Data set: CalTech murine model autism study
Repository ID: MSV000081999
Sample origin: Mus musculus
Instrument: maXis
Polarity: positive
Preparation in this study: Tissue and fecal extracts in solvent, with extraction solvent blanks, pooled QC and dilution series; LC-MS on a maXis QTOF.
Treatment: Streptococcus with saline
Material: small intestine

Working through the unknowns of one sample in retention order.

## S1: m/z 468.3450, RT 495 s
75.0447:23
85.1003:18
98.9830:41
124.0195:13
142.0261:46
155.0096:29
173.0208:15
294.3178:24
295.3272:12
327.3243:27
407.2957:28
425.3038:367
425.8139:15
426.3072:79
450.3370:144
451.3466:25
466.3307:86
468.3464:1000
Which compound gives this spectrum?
Likely the lipid LPE O-18:0 (C23H50NO6P, [M+H]+). This scan alone may not settle the call.

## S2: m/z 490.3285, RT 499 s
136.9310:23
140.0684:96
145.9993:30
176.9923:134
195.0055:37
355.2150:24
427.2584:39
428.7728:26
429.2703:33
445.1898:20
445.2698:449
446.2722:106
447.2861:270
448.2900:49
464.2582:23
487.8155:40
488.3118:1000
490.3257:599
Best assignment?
Losses from the precursor: C2H7N to 445.2698. Composition C23H50NNaO6P+; not identified further.

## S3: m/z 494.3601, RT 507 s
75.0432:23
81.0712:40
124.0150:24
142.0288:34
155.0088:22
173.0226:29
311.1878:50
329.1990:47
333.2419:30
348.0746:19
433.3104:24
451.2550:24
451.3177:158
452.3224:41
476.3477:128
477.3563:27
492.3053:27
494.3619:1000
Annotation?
Losses from the precursor: H2O to 476.3477. Tentative formulas, best first: C27H48N3O5+, score 0.56. If right, neutral C27H47N3O5, [M+H]+. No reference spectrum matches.

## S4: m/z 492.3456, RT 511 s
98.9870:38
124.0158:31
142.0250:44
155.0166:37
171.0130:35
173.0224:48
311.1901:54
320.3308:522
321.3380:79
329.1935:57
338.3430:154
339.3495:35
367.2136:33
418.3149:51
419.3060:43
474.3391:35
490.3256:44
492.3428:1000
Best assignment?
Fragment formulas: 338.3430 C22H44NO+, 320.3308 C22H42N+, 124.0158 C2H7NO3P+. A weak lead: LPE O-20:2, C25H50NO6P, [M+H]+.

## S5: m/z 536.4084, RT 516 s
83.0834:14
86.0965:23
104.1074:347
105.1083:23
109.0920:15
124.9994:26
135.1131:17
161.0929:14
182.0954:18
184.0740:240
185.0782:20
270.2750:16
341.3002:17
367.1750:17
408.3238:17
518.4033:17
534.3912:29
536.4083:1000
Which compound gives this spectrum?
Small ions: 104.1074 C5H14NO+, 86.0965 C5H12N+. Commonly read as 104.1074 (choline), though other structures fit. Formula: undetermined. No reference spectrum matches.

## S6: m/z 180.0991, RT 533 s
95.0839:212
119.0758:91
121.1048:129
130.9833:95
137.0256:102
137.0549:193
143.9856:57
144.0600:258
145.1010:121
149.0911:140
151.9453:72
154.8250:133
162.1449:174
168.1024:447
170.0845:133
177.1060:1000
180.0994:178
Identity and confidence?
Formula: undetermined. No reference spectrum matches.

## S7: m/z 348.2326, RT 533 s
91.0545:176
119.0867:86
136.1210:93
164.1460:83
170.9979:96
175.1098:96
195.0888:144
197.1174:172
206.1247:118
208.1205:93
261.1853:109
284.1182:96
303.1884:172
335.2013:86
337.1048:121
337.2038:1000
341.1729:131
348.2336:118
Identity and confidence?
Small ions: 91.0545 C7H7+. Commonly read as 91.0545 (benzyl or tropylium), though other structures fit. Formula: undetermined. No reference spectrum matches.

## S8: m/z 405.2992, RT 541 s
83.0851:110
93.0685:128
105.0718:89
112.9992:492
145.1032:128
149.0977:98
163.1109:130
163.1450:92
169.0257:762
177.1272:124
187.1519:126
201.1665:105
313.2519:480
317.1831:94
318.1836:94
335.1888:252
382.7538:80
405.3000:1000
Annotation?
Small ions: 83.0851 C6H11+. Formula: undetermined. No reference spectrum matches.

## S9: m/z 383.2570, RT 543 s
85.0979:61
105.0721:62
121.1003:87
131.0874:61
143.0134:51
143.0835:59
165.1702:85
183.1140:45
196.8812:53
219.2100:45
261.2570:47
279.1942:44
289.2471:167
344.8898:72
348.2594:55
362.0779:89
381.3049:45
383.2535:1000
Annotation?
Ion formula probably C23H36NaO3+.

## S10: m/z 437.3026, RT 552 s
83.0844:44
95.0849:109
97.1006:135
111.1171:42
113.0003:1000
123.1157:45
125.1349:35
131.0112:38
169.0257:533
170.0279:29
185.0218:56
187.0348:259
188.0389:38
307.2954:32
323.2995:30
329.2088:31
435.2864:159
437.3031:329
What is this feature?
Small ions: 97.1006 C7H13+, 95.0849 C7H11+. Tentative formulas, best first: C22H46O6P+, score 0.32. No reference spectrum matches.

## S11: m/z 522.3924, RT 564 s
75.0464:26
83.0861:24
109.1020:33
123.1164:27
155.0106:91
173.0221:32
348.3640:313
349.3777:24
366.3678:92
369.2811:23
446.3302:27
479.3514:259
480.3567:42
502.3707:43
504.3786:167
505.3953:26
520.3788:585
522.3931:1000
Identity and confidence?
Assigned ions: 479.3514 C25H52O6P+, 348.3640 C24H46N+. Ion formula probably C27H57NO6P+.

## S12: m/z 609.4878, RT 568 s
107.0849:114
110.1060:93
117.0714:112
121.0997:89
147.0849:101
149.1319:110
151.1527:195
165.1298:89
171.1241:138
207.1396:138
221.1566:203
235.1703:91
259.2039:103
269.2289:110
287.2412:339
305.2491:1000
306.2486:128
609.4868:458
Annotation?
Main product ions: 235.1703 C15H23O2+, 149.1319 C11H17+, 107.0849 C8H11+. Ion formula probably C40H65O4+.

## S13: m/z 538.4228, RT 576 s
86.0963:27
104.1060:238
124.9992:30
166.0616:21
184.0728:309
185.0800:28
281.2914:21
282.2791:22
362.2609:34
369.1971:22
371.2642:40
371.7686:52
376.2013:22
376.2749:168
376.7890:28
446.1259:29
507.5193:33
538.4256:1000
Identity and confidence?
A weak lead: LPC O-20:0, C28H60NO6P, [M+H]+.

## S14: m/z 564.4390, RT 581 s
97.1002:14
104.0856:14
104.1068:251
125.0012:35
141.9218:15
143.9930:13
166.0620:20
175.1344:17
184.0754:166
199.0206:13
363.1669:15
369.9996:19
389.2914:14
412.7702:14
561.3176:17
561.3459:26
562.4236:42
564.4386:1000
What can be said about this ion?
Likely the lipid LPC O-22:1 (C30H62NO6P, [M+H]+).

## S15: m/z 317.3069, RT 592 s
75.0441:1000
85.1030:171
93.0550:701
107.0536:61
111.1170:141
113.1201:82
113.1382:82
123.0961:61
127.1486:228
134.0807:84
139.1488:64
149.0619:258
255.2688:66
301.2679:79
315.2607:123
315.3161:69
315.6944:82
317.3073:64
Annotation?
A weak lead: MG O-16:0, C19H40O3, [M+H]+. This scan alone may not settle the call.

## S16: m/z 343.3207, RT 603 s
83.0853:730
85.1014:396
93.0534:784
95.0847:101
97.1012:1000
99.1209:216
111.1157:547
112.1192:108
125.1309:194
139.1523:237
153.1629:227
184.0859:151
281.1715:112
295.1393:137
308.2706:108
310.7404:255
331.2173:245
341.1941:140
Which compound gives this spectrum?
Composition C21H43O3+; not identified further.

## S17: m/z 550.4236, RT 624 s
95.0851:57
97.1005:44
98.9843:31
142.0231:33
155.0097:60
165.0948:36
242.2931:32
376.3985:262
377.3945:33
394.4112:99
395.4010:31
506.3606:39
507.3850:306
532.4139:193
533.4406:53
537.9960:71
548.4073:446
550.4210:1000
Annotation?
Peaks explained: 532.4139 C29H59NO5P+, 506.3606 C26H53NO6P+, 155.0097 C3H8O5P+, 98.9843 H4O4P+, 97.1005 C7H13+, 95.0851 C7H11+. Ion formula probably C29H61NO6P+.

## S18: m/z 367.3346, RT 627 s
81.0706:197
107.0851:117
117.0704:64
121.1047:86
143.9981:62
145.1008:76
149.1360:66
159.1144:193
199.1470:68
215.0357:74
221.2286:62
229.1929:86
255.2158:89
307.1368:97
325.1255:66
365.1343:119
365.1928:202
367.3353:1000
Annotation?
Ion formula probably C27H43+. This scan alone may not settle the call.

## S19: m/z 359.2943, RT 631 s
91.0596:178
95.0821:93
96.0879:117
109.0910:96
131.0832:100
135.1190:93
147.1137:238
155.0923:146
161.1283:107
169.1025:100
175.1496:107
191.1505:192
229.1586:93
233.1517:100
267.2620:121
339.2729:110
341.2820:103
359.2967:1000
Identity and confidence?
Small ions: 155.0923 C6H11N4O+. Formula: undetermined. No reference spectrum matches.

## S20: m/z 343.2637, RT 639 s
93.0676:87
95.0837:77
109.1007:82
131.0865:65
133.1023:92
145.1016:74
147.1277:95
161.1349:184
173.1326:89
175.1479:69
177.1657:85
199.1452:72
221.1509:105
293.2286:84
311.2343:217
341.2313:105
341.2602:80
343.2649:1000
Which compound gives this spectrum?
Ion formula probably C23H35O2+.

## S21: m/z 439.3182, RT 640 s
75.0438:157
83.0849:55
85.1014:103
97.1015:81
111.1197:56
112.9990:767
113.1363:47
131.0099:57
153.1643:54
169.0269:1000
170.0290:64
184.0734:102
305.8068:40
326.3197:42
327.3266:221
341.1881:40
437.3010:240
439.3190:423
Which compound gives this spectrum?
Likely formula C22H47O6P ([M+H]+, ion C22H48O6P+). Likely class: Glycerophospholipids.
Possible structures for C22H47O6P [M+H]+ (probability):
- mLPA(O-18:0), CCCCCCCCCCCCCCCCCCOCC(O)COP(=O)(O)OC 49%
- other 51%

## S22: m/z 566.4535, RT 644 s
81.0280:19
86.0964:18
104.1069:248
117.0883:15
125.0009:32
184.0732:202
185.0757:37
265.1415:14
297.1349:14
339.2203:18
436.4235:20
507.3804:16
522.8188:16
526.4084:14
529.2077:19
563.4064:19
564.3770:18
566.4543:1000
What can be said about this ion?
A weak lead: LPC O-22:0, C30H64NO6P, [M+H]+.

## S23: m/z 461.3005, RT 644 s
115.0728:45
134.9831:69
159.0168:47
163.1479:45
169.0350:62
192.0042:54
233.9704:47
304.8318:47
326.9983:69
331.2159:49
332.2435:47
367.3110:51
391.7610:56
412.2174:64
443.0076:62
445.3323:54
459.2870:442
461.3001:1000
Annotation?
Ion formula probably C22H47NaO6P+. Another ion of the same compound would help confirm this.

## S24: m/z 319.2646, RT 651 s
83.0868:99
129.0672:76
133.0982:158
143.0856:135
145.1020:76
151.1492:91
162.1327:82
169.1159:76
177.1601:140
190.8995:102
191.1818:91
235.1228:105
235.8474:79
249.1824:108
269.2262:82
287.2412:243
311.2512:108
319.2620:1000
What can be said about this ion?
Formula: undetermined. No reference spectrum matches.

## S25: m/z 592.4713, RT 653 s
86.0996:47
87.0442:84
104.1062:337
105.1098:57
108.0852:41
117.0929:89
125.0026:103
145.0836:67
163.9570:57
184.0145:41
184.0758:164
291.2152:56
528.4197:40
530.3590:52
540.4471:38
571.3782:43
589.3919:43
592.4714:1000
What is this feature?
Main product ions: 104.1062 C5H14NO+, 87.0442 C4H7O2+. A weak lead: LPC O-24:1, C32H66NO6P, [M+H]+.
